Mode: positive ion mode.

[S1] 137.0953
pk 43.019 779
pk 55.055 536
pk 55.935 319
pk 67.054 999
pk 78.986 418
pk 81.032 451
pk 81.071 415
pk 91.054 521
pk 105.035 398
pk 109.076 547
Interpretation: Fragments: 91.054 C7H7+, 81.071 C6H9+, 67.054 C5H7+, 55.055 C4H7+, 43.019 C2H3O+. Best ion formula, uncertain: C9H13O+.

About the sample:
Organism or sample type: Homo sapiens
Acquired on: 6545 Q-TOF LC/MS
Study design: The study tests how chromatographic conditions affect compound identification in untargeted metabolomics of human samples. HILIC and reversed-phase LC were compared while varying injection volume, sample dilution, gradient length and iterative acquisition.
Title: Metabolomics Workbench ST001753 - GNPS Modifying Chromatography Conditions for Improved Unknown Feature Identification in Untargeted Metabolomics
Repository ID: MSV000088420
